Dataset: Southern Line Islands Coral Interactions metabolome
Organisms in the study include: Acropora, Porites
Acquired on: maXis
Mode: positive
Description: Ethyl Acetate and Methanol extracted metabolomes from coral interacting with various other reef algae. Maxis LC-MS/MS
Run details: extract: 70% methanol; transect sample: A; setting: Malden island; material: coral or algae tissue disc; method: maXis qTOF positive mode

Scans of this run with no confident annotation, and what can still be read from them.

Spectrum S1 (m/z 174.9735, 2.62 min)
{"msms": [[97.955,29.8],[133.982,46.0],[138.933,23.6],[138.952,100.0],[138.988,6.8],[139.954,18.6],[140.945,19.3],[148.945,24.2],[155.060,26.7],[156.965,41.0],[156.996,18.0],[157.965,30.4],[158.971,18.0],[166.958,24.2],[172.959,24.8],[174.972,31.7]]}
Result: Reads as inorganic or metal-containing ion. This scan alone may not settle the call. (p = 0.77)

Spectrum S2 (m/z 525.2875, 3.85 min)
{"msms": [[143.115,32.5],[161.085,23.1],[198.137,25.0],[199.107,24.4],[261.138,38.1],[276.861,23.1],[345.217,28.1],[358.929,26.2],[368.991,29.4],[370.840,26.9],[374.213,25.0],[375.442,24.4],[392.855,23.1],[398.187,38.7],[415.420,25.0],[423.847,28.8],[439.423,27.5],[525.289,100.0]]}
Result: Tentative composition C22H46NaO12+. Another ion of the same compound would help confirm this. Much of the strong signal is not assigned to this ion.

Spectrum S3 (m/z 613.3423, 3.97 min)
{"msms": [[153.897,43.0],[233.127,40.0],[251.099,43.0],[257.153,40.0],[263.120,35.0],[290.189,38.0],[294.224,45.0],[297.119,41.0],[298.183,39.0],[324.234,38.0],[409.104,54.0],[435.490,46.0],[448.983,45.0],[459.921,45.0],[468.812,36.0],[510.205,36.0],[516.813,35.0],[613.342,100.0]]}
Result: Tentative composition C26H54NaO14+. Another ion of the same compound would help confirm this. Much of the strong signal is not assigned to this ion.

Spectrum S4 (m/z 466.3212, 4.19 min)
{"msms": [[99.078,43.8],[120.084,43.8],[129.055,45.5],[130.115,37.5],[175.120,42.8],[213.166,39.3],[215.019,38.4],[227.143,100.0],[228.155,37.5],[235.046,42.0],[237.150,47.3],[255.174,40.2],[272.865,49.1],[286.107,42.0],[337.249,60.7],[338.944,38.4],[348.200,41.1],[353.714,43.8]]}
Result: Tentative composition C26H44NO6+. This scan alone may not settle the call.

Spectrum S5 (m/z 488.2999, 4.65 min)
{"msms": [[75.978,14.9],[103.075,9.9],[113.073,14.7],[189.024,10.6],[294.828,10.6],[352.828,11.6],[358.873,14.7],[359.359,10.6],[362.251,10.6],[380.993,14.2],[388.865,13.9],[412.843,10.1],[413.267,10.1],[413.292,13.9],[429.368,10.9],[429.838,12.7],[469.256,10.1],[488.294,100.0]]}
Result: Tentative composition C26H43NNaO6+. Another ion of the same compound would help confirm this.

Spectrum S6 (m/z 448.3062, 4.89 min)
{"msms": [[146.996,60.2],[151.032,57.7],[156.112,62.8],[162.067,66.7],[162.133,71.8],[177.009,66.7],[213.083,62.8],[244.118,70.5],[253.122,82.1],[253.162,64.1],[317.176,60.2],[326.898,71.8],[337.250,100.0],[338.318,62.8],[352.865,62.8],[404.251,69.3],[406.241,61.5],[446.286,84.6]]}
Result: Tentatively glycocholic acid, CC(CCC(=O)NCC(=O)O)C1CCC2C3C(O)CC4CC(O)CCC4(C)C3CC(O)C12C or a related isomer (C26H43NO6, [M+H-H2O]+). Much of the strong signal is not assigned to this ion.

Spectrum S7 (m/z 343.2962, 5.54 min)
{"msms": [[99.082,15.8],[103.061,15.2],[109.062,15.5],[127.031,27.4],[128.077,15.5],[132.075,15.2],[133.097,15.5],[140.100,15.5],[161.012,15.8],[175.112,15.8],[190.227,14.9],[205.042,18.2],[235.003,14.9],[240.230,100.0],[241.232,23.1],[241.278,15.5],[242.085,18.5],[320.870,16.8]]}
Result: Tentative composition C19H39N2O3+. This scan alone may not settle the call. Much of the strong signal is not assigned to this ion.

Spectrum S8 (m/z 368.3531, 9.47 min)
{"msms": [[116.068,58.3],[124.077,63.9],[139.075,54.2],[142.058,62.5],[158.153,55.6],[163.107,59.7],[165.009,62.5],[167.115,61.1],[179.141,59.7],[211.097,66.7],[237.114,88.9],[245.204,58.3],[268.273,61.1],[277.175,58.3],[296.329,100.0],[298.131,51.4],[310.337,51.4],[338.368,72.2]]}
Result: Tentative composition C23H46NO2+. Much of the strong signal is not assigned to this ion.

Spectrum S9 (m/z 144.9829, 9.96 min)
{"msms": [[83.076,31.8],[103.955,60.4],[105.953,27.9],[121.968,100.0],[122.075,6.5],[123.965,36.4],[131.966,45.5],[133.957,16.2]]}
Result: Reads as inorganic or metal-containing ion. (p = 0.80)

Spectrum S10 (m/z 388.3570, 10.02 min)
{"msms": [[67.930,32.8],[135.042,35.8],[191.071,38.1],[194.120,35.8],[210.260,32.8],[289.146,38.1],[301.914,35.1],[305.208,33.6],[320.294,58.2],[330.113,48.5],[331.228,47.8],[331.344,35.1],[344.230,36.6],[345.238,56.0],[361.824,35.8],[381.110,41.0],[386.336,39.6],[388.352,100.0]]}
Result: Tentative composition C24H47NNaO+. Another ion of the same compound would help confirm this. Much of the strong signal is not assigned to this ion.

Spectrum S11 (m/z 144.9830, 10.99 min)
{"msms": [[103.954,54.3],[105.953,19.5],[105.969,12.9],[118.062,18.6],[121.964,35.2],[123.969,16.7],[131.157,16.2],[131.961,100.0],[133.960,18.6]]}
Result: Reads as inorganic or metal-containing ion. (p = 0.80)

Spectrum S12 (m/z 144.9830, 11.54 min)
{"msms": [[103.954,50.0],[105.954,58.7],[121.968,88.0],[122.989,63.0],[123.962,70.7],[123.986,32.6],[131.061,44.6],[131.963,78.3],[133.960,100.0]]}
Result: Reads as inorganic or metal-containing ion. (p = 0.80)

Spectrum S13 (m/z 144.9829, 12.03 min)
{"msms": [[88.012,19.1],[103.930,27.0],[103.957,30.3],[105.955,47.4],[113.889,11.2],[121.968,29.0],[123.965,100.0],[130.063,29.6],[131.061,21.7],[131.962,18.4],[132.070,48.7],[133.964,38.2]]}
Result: Reads as inorganic or metal-containing ion. This scan alone may not settle the call. (p = 0.61)

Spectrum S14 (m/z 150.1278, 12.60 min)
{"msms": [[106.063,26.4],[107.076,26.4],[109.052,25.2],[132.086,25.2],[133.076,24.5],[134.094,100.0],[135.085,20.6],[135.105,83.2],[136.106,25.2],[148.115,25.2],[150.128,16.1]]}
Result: Tentative composition C10H16N+. This scan alone may not settle the call. Much of the strong signal is not assigned to this ion.

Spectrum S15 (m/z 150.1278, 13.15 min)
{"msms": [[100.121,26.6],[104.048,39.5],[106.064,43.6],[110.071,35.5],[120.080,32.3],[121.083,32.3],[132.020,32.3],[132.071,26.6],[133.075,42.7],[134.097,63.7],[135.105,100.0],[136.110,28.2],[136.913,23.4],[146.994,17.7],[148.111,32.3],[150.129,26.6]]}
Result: Composition C10H16N+; not identified further. Much of the strong signal is not assigned to this ion.
